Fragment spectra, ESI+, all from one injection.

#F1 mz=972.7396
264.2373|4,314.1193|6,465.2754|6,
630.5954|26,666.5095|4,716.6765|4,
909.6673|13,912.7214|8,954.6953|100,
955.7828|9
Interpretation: Ion formula probably C54H102NO13+. This scan alone may not settle the call. Eluted at 23.2 min.

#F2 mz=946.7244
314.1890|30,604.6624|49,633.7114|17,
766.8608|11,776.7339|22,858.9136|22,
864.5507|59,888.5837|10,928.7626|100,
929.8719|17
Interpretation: Ion formula probably C52H100NO13+. This scan alone may not settle the call. Eluted at 23.3 min.

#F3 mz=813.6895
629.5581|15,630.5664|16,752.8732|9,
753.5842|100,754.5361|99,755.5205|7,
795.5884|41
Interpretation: Ion formula probably C47H94N2O6P+. This scan alone may not settle the call. Some main peaks are unassigned, so the spectrum may be mixed. Eluted at 23.3 min.

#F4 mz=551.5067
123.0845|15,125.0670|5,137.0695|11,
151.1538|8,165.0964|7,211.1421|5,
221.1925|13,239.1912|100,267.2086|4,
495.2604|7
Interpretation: Composition C35H67O4+; not identified further. This scan alone may not settle the call. Some main peaks are unassigned, so the spectrum may be mixed. Eluted at 23.4 min.

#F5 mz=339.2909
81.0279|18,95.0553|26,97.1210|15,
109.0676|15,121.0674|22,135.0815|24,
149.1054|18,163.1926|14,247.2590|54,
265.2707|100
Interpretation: Composition C21H39O3+; not identified further. This scan alone may not settle the call. Some main peaks are unassigned, so the spectrum may be mixed. Eluted at 23.5 min.

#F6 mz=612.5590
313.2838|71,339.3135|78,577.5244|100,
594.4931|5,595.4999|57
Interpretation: Ion formula probably C37H74NO5+. Eluted at 23.4 min.

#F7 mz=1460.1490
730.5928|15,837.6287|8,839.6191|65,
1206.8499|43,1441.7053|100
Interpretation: Ion formula probably C82H161N2O14P2+. Another ion of the same compound would help confirm this. Eluted at 23.2 min.

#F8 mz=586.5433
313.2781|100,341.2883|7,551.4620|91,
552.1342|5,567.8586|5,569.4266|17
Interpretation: Composition C35H72NO5+; not identified further. Some main peaks are unassigned, so the spectrum may be mixed. Eluted at 23.4 min.

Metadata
Species: Homo sapiens
MS platform: LTQ Orbitrap Velos
Strain: HEK293T
Time: 48 h
Treatment: viral protein NSP7 plasmid
Material: cells
Title: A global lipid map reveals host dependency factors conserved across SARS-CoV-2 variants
